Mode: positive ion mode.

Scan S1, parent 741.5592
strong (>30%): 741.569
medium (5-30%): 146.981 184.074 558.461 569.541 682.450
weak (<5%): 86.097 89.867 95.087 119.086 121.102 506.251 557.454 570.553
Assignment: Small ions: 121.102 C9H13+, 119.086 C9H11+, 86.097 C5H12N+. Formula: undetermined. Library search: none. Eluted at 7.9 min. Energy setting: 25.

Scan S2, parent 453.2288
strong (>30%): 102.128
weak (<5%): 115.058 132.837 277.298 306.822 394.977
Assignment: Small ions: 102.128 C6H16N+. Ranked ion formulas (unconfirmed): C28H29N4O2+ 0.12. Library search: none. Eluted at 8.7 min. Energy setting: 25.

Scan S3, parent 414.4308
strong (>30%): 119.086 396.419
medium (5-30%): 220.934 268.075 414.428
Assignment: Ion formula probably C26H56NO2+. Eluted at 6.7 min. Energy setting: 25.

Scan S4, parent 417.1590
strong (>30%): 117.010 279.116 [C15H20O3P+] 361.096 417.159 [precursor]
medium (5-30%): 83.050 [C5H7O+] 119.086 [C9H11+] 147.021 [C5H8O3P+] 147.117 [C11H15+] 159.976 165.031 215.142 223.053 [C11H12O3P+] 271.203 304.781 305.032 335.178 [C19H28O3P+] 345.787 359.394 387.435
Assignment: [M+H]+ of C19H30O6P2; best candidate, uncertain: CC(C)(C)c1ccc(OP2OCC3(COP(O)OC3)CO2)c(C(C)(C)C)c1. (p = 0.59). Eluted at 8.7 min. Energy setting: 25.
Structure candidates for C19H30O6P2 [M+H]+, most likely first: CC(C)(C)c1ccc(OP2OCC3(COP(O)OC3)CO2)c(C(C)(C)C)c1: 0.59; something else: 0.41

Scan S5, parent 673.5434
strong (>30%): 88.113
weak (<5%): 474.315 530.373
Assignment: Small ions: 88.113 C5H14N+. Ranked ion formulas (unconfirmed): C41H74N2O3P+ 0.23. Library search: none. Eluted at 8.5 min. Energy setting: 25.

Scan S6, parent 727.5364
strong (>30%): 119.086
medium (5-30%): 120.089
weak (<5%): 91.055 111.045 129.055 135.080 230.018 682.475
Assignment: Small ions: 119.086 C9H11+. Ranked ion formulas (unconfirmed): C41H75O10+ 0.49. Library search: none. Eluted at 7.8 min. Energy setting: 25.

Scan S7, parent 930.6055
strong (>30%): 653.555 [C43H73O4+]
medium (5-30%): 104.108 116.113 146.981 303.857 580.667 763.258
Assignment: Ion formula probably C49H89NO13P+. (p = 0.58). Eluted at 8.3 min. Energy setting: 25.

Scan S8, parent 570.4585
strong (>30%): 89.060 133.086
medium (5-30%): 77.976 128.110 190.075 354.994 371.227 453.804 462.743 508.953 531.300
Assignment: Ion formula probably C29H64NO9+. This scan alone may not settle the call. Eluted at 6.8 min. Energy setting: 25.

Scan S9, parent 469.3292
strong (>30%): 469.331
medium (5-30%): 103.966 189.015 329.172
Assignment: Ion formula probably C28H46NaO4+. Eluted at 6.9 min. Energy setting: 25.

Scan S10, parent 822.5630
strong (>30%): 184.074 639.497
medium (5-30%): 86.097 [C5H12N+] 385.368 428.415 522.234 550.027 763.481 822.561 [precursor]
Assignment: Ion formula probably C44H82NNaO9P+. This ion alone may not settle the call. (p = 0.85). Eluted at 5.6 min. Energy setting: 25.

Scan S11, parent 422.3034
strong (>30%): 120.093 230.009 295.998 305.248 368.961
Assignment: Ion formula probably C23H45KNO3+. This ion alone may not settle the call. Some main peaks are unassigned, so the spectrum may be mixed. Eluted at 6.3 min. Energy setting: 25.

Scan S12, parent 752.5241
strong (>30%): 184.074 [C5H15NO4P+]
medium (5-30%): 752.525 [precursor]
weak (<5%): 105.907 685.733
Assignment: Ion formula probably C42H75NO8P+. This scan alone may not settle the call. (p = 0.89). Eluted at 6.4 min. Energy setting: 25.

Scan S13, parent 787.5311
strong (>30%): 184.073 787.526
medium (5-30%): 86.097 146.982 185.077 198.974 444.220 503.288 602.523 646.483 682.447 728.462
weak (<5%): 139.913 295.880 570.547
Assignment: Precursor loses C3H9N to 728.462. Small ions: 86.097 C5H12N+. Formula: undetermined. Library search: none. Eluted at 8.1 min. Energy setting: 25.

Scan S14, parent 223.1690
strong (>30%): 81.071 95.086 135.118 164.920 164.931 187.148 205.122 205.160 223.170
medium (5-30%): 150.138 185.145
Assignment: Ion formula probably C14H23O2+. This spectrum alone may not be enough to confirm it. Eluted at 6.5 min. Energy setting: 25.

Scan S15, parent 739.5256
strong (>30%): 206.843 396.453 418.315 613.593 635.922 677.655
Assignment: Ion formula probably C44H71N2O7+. This ion alone may not settle the call. Some main peaks are unassigned, so the spectrum may be mixed. Eluted at 7.8 min. Energy setting: 25.

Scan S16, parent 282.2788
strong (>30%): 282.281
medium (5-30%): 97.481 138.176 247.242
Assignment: Ion formula probably C18H36NO+. This scan alone may not settle the call. Eluted at 7.7 min. Energy setting: 25.

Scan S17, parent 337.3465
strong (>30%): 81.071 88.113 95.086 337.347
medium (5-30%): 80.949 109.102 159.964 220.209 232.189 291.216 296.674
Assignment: Small ions: 109.102 C8H13+, 95.086 C7H11+, 88.113 C5H14N+, 81.071 C6H9+. Formula: undetermined. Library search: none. Eluted at 6.0 min. Energy setting: 25.

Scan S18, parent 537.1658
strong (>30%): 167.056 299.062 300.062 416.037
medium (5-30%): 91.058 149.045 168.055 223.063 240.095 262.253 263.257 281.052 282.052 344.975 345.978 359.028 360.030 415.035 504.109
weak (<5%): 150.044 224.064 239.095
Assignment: Reads as siloxane background ion. (p = 0.95). Eluted at 8.5 min. Energy setting: 25.

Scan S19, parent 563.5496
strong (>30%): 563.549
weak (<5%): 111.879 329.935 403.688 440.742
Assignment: Reads as inorganic or metal-containing ion. (p = 0.65). Eluted at 6.9 min. Energy setting: 25.

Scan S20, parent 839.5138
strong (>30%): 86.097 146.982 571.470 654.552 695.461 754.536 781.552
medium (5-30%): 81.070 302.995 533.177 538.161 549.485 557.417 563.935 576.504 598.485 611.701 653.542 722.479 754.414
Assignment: Small ions: 86.097 C5H12N+, 81.070 C6H9+. Possible markers: 86.097 (leucine or isoleucine immonium). Formula: undetermined. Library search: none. Eluted at 8.4 min. Energy setting: 25.

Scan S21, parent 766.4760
strong (>30%): 184.073
medium (5-30%): 766.469
weak (<5%): 86.097 [C5H12N+] 167.980
Assignment: Ion formula probably C38H75KNNaO8P+. This ion alone may not settle the call. (p = 0.76) The spectrum may be mixed. Eluted at 8.5 min. Energy setting: 25.

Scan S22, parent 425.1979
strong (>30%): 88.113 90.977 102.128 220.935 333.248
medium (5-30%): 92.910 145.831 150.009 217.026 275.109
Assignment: Small ions: 102.128 C6H16N+, 88.113 C5H14N+. Formula: undetermined. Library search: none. Eluted at 7.5 min. Energy setting: 25.

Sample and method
Source: Homo sapiens
Mass spectrometer: Thermo Q Exactive Orbitrap
Run details: a blank or control run
Strain: RCC4
Extract: methanol-chloroform lipid extraction
Medium: DMEM with 10% fetal bovine serum
Material: renal cancer cells
Method: positive ion mode
Genotype: control shRNA (shNC)
Data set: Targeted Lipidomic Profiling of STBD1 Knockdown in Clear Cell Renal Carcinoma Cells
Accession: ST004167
